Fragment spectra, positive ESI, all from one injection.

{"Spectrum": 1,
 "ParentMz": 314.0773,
 "peaks": [[299.0544, 100, "C14H9N3O5+•"], [314.0775, 61, "C15H12N3O5+ precursor"], [239.0335, 37], [271.0596, 21], [200.0464, 16], [243.0648, 12, "C14H11O4+ loss of CHN3O"], [228.0410, 12, "C11H6N3O3+ loss of C4H6O2"], [284.0315, 11], [211.0385, 6, "C13H7O3+"], [253.0489, 6], [267.0283, 6], [137.0229, 4, "C7H5O3+"], [178.0622, 4], [268.0343, 4], [300.0581, 4], [227.0697, 3], [187.0383, 3], [225.0547, 3], [256.0349, 3]]}
ID: Likely formula C15H11N3O5 ([M+H]+, ion C15H12N3O5+). CE 27.5.

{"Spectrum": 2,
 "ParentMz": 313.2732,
 "peaks": [[313.2732, 100, "C19H37O3+ precursor"], [57.0707, 70, "C4H9+"], [71.0862, 44, "C5H11+"], [95.0859, 27, "C7H11+"], [85.1017, 21, "C6H13+"], [57.0343, 20, "C3H5O+"], [81.0705, 16, "C6H9+"], [67.0549, 15, "C5H7+"], [83.0860, 14, "C6H11+"], [69.0706, 11, "C5H9+"], [109.1014, 11, "C8H13+"], [55.0550, 9, "C4H7+"], [97.1015, 7, "C7H13+"], [257.2475, 7, "C16H33O2+ loss of C3H4O"], [239.2367, 6, "C16H31O+ loss of C3H6O2"], [123.1172, 4, "C9H15+"], [89.0601, 4], [103.0757, 3, "C5H11O2+"], [99.1172, 2]]}
ID: Likely the lipid MG 16:0 (C19H38O4, [M+H-H2O]+). CE 27.5.

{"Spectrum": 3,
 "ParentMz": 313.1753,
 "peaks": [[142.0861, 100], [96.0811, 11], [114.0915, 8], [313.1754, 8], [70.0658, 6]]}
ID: Tentative formulas, best first: C15H25N2O5+, score 0.67. If right, neutral C15H24N2O5, [M+H]+. If C15H25N2O5+: assigned ions: 142.0861 C7H12NO2+, 114.0915 C6H12NO+, 96.0811 C6H10N+, 70.0658 C4H8N+. CE 27.5.

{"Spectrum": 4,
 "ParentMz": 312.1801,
 "peaks": [[82.0657, 100, "C5H8N+"], [128.0707, 68, "C6H10NO2+"], [312.1805, 30, "C16H26NO5+ precursor"], [93.0703, 28, "C7H9+"], [100.0761, 22, "C5H10NO+"], [121.1013, 20, "C9H13+"], [294.1699, 10, "C16H24NO4+ loss of H2O"], [126.0551, 9, "C6H8NO2+"], [91.0547, 6, "C7H7+"], [69.0343, 5, "C4H5O+"], [146.0812, 5, "C6H12NO3+"], [67.0424, 4], [79.0549, 4, "C6H7+"], [105.0702, 4], [81.0706, 3]]}
ID: Likely formula C16H25NO5 ([M+H]+, ion C16H26NO5+). CE 27.5.

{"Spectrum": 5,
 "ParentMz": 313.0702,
 "peaks": [[313.0701, 100, "C17H13O6+ precursor"], [162.0310, 53, "C9H6O3+•"], [298.0467, 50, "C16H10O6+•"], [281.0441, 24, "C16H9O5+ loss of CH4O"], [212.0466, 13, "C13H8O3+•"], [240.0415, 9, "C14H8O4+•"], [255.0648, 8, "C15H11O4+ loss of C2H2O2"], [224.0465, 5], [268.0360, 5], [161.0233, 4, "C9H5O3+"], [283.0599, 4, "C16H11O5+ loss of CH2O"], [297.0394, 4, "C16H9O6+ loss of CH4"], [184.0517, 3], [299.0496, 2], [200.0472, 2], [269.0435, 2]]}
ID: Tentatively Maxima isoflavone G, COc1cc2c(cc1-c1coc3cc(O)ccc3c1=O)OCO2 (C17H12O6, [M+H]+). Class: Isoflavonoids. CE 27.5.
Ranked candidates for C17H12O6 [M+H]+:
  69% Maxima isoflavone G, COc1cc2c(cc1-c1coc3cc(O)ccc3c1=O)OCO2
  31% other

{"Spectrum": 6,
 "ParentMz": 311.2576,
 "peaks": [[311.2576, 100, "C19H35O3+ precursor"], [69.0706, 65, "C5H9+"], [55.0550, 58, "C4H7+"], [83.0861, 52, "C6H11+"], [97.1016, 40, "C7H13+"], [57.0707, 28, "C4H9+"], [57.0343, 24, "C3H5O+"], [71.0862, 18, "C5H11+"], [111.1170, 12, "C8H15+"], [81.0704, 11, "C6H9+"], [67.0550, 9, "C5H7+"], [95.0860, 8, "C7H11+"], [121.1013, 8, "C9H13+"], [85.1016, 7, "C6H13+"], [93.0704, 6, "C7H9+"], [97.0652, 6, "C6H9O+"], [107.0857, 6, "C8H11+"], [135.1167, 6, "C10H15+"], [79.0548, 5, "C6H7+"], [109.1013, 3, "C8H13+"], [111.0805, 3, "C7H11O+"], [125.1324, 3, "C9H17+"]]}
ID: Tentatively the lipid MG 16:1 (C19H36O4, [M+H-H2O]+). CE 27.5.

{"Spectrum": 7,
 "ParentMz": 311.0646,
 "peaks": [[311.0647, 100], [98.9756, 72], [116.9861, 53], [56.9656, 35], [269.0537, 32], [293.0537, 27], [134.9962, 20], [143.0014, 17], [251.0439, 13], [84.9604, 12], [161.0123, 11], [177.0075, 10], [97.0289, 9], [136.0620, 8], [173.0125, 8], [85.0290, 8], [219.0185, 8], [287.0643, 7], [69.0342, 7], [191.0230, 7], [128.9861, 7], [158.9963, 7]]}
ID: Probably not a sample metabolite as such: calcium adduct ion, CaC9H19O9+. CE 27.5.

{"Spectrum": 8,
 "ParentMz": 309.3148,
 "peaks": [[95.0859, 100, "C7H11+"], [69.0706, 95, "C5H9+"], [81.0705, 92, "C6H9+"], [83.0861, 64, "C6H11+"], [55.0550, 50, "C4H7+"], [109.1015, 49, "C8H13+"], [57.0707, 46, "C4H9+"], [67.0550, 44, "C5H7+"], [97.1017, 38, "C7H13+"], [71.0862, 32, "C5H11+"], [111.1171, 30, "C8H15+"], [123.1167, 28, "C9H15+"], [125.1326, 16, "C9H17+"], [85.0652, 14, "C5H9O+"], [85.1015, 13, "C6H13+"], [99.0809, 12, "C6H11O+"], [70.9279, 11], [70.9240, 9], [291.3044, 8, "C21H39+ loss of H2O"], [137.1327, 6, "C10H17+"], [151.1487, 6, "C11H19+"], [290.8185, 5]]}
ID: Tentatively the lipid FOH 21:2 (C21H40O, [M+H]+). CE 27.5.

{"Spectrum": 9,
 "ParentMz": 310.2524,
 "peaks": [[310.2526, 100, "C22H32N+ precursor"], [131.0856, 10, "C10H11+"], [186.1274, 9, "C13H16N+"], [93.0704, 9, "C7H9+"], [105.0701, 8, "C8H9+"], [91.0547, 8, "C7H7+"], [129.0699, 8, "C10H9+"], [79.0548, 7, "C6H7+"], [173.1326, 7, "C13H17+"], [119.0857, 7, "C9H11+"], [81.0705, 7, "C6H9+"], [70.0658, 7, "C4H8N+"], [157.1008, 7, "C12H13+"], [122.0964, 6, "C8H12N+"], [67.0550, 6, "C5H7+"], [143.0857, 5, "C11H11+"], [145.1010, 5, "C11H13+"], [240.1745, 5, "C17H22N+ loss of C5H10"], [174.1275, 5, "C12H16N+"], [107.0857, 4, "C8H11+"], [252.1743, 4, "C18H22N+ loss of C4H10"], [212.1436, 4, "C15H18N+ loss of C7H14"]]}
ID: Ion formula probably C22H32N+. CE 27.5.

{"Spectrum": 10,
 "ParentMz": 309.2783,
 "peaks": [[177.0545, 100], [81.0705, 74, "C6H9+"], [95.0860, 66, "C7H11+"], [145.0283, 53], [97.0288, 48, "C5H5O2+"], [93.0704, 45, "C7H9+"], [67.0550, 44, "C5H7+"], [69.0706, 38, "C5H9+"], [147.0439, 34], [79.0549, 33, "C6H7+"], [109.1015, 32, "C8H13+"], [55.0550, 30, "C4H7+"], [107.0858, 29, "C8H11+"], [83.0862, 26, "C6H11+"], [105.0702, 24, "C8H9+"], [91.0547, 24, "C7H7+"], [95.0495, 23, "C6H7O+"], [121.1013, 22, "C9H13+"], [97.0652, 20, "C6H9O+"], [117.0338, 18], [119.0857, 18, "C9H11+"], [97.1015, 17, "C7H13+"]]}
ID: The ion is C20H37O2+. CE 27.5.

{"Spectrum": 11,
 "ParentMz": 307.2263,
 "peaks": [[107.0858, 100, "C8H11+"], [275.2003, 60, "C18H27O2+ loss of CH4O"], [79.0548, 50, "C6H7+"], [125.0962, 34, "C8H13O+"], [55.0550, 30, "C4H7+"], [91.0547, 28, "C7H7+"], [105.0702, 28, "C8H9+"], [93.0704, 27, "C7H9+"], [67.0549, 26, "C5H7+"], [203.1274, 25], [81.0705, 24, "C6H9+"], [97.1016, 23, "C7H13+"], [149.0959, 23, "C10H13O+"], [133.1011, 17, "C10H13+"], [119.0856, 16, "C9H11+"], [95.0859, 15, "C7H11+"], [107.0496, 14, "C7H7O+"], [145.1009, 14, "C11H13+"], [83.0860, 14, "C6H11+"], [55.0187, 13, "C3H3O+"], [69.0706, 12, "C5H9+"], [131.0856, 11, "C10H11+"]]}
ID: Tentatively the lipid FA 18:4;O methyl ester (C19H30O3, [M+H]+). CE 27.5.

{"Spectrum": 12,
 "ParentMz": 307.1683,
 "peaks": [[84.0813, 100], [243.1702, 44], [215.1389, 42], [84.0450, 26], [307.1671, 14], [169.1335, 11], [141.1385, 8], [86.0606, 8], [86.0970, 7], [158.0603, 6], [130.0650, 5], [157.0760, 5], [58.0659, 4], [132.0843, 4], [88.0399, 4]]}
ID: Tentative formulas, best first: C13H27N2O4S+, score 0.57. If right, neutral C13H26N2O4S, [M+H]+. If C13H27N2O4S+: assigned ions: 243.1702 C12H23N2O3+, 215.1389 C10H19N2O3+, 169.1335 C9H17N2O+, 158.0603 C10H8NO+, 157.0760 C10H9N2+, 141.1385 C8H17N2+, 130.0650 C9H8N+, 86.0970 C5H12N+, 86.0606 C4H8NO+, 84.0813 C5H10N+, 84.0450 C4H6NO+, 58.0659 C3H8N+. CE 27.5.

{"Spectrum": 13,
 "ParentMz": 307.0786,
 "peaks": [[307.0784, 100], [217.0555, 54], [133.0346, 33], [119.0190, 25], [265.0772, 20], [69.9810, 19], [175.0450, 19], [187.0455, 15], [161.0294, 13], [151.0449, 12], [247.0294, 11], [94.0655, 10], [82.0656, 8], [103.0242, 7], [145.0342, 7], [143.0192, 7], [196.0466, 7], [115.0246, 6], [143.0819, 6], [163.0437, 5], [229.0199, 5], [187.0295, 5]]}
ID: Small ions: 143.0819 C6H11N2O2+, 94.0655 C6H8N+, 82.0656 C5H8N+. CE 27.5.

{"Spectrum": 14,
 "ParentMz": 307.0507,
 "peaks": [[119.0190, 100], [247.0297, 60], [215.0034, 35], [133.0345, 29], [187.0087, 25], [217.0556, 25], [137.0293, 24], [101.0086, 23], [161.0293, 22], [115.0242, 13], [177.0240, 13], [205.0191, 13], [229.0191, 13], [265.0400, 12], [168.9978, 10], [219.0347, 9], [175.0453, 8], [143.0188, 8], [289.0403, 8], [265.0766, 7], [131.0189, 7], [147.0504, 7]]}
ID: Losses from the precursor: C2H2O to 265.0400, C2H4O2 to 247.0297. CE 27.5.

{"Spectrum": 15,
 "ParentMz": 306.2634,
 "peaks": [[306.2633, 100, "C16H36NO4+ precursor"], [244.2269, 32, "C14H30NO2+ loss of C2H6O2"], [200.2006, 28, "C12H26NO+"], [70.0658, 24, "C4H8N+"], [88.0761, 14, "C4H10NO+"], [102.0916, 8, "C5H12NO+"], [146.1174, 7, "C7H16NO2+"], [132.1018, 6, "C6H14NO2+"], [57.0707, 6, "C4H9+"], [71.0862, 4, "C5H11+"], [156.1744, 3, "C10H22N+"], [84.0813, 3, "C5H10N+"], [86.0969, 3, "C5H12N+"], [58.0660, 2, "C3H8N+"], [288.2531, 2, "C16H34NO3+ loss of H2O"], [72.0815, 2, "C4H10N+"], [289.1060, 1], [97.0651, 1]]}
ID: Tentatively 2-[2-[2-(2-hydroxyethoxy)ethyl-octylamino]ethoxy]ethanol, CCCCCCCCN(CCOCCO)CCOCCO (C16H35NO4, [M+H]+). CE 27.5.
Ranked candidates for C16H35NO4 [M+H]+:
  59% 2-[2-[2-(2-hydroxyethoxy)ethyl-octylamino]ethoxy]ethanol, CCCCCCCCN(CCOCCO)CCOCCO
  41% other

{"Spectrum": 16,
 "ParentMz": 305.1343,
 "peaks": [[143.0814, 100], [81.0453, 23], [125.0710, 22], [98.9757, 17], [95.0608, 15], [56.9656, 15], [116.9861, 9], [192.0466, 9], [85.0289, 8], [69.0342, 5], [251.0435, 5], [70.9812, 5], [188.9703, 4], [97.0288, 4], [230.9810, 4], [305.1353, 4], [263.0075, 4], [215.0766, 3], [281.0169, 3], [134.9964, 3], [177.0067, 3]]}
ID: Tentative formulas, best first: C12H21N2O7+, score 0.13. Losses from the precursor: C6H10O5 to 143.0814, C6H12O6 to 125.0710. Small ions: 143.0814 C6H11N2O2+, 125.0710 C6H9N2O+, 95.0608 C5H7N2+, 85.0289 C4H5O2+. CE 27.5.

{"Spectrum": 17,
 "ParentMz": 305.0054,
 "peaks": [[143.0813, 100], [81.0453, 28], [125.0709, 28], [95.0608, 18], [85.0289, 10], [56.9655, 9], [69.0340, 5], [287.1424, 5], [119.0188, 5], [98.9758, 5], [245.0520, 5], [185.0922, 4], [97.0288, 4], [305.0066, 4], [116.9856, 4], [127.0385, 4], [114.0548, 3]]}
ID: Small ions: 95.0608 C5H7N2+, 85.0289 C4H5O2+, 69.0340 C4H5O+. CE 27.5.

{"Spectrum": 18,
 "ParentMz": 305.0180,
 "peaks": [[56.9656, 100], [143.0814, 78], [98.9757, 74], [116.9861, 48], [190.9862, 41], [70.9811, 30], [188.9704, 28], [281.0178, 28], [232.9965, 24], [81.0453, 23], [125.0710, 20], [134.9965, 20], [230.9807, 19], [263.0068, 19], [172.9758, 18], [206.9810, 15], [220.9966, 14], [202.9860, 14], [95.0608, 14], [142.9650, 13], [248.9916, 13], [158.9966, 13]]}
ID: Probably not a sample metabolite as such: calcium adduct ion, CaC9H13O9+. CE 27.5.

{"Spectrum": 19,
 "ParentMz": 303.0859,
 "peaks": [[285.0753, 100, "C16H13O5+ loss of H2O"], [303.0859, 86, "C16H15O6+ precursor"], [123.0441, 85, "C7H7O2+"], [151.0388, 73, "C8H7O3+"], [137.0596, 69, "C8H9O2+"], [179.0337, 60, "C9H7O4+"], [177.0544, 37, "C10H9O3+"], [149.0595, 35, "C9H9O2+"], [121.0649, 27, "C8H9O+"], [167.0703, 25, "C9H11O3+"], [127.0389, 25, "C6H7O3+"], [153.0181, 21, "C7H5O4+"], [153.0544, 17, "C8H9O3+"], [107.0495, 12, "C7H7O+"], [229.0854, 12, "C14H13O3+ loss of C2H2O3"], [133.0648, 12, "C9H9O+"], [95.0496, 11, "C6H7O+"], [105.0702, 11, "C8H9+"], [275.0907, 10, "C15H15O5+ loss of CO"], [79.0548, 10, "C6H7+"], [125.0597, 10, "C7H9O2+"], [242.0573, 10]]}
ID: Tentatively ferreirin, COc1ccc(C2COc3cc(O)cc(O)c3C2=O)c(O)c1 or a related isomer (C16H14O6, [M+H]+). CE 27.5.
Ranked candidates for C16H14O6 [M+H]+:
  15% ferreirin, COc1ccc(C2COc3cc(O)cc(O)c3C2=O)c(O)c1
  85% other

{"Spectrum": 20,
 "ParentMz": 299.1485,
 "peaks": [[133.1012, 100, "C10H13+"], [299.1489, 79, "C15H23O6+ precursor"], [99.0080, 70, "C4H3O3+"], [161.0961, 61, "C11H13O+"], [91.0547, 54, "C7H7+"], [81.0704, 53, "C6H9+"], [55.0550, 52, "C4H7+"], [105.0702, 45, "C8H9+"], [93.0703, 43, "C7H9+"], [225.1117, 38, "C12H17O4+ loss of C3H6O2"], [57.0343, 36, "C3H5O+"], [67.0550, 35, "C5H7+"], [151.1117, 34, "C10H15O+"], [83.0861, 34, "C6H11+"], [189.0910, 34, "C12H13O2+"], [179.1066, 33, "C11H15O2+"], [79.0548, 29, "C6H7+"], [119.0857, 27, "C9H11+"], [109.0286, 25, "C6H5O2+"], [121.0648, 19, "C8H9O+"], [107.0859, 19, "C8H11+"], [53.0030, 19, "C3HO+"]]}
ID: Likely formula C15H22O6 ([M+H]+, ion C15H23O6+). CE 27.5.

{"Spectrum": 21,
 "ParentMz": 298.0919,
 "peaks": [[124.0394, 100, "C6H6NO2+"], [98.9757, 15], [298.0918, 14, "C13H16NO7+ precursor"], [116.9860, 12], [136.0618, 12], [274.9746, 8], [134.9964, 6], [137.0595, 6, "C8H9O2+"], [292.9852, 6], [147.0439, 5, "C9H7O2+"], [56.9656, 5], [217.0543, 4], [97.0288, 3], [85.0290, 3]]}
ID: Ion formula probably C13H16NO7+. CE 27.5.

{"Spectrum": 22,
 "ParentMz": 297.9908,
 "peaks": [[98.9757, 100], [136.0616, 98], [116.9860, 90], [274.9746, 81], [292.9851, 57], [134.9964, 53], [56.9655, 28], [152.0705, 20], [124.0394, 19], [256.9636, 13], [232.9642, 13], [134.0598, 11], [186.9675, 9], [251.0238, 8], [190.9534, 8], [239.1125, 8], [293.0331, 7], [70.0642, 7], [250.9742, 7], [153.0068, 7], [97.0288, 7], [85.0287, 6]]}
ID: Probably not a sample metabolite as such: calcium adduct ion, CaC15H7O3Na+. CE 27.5.
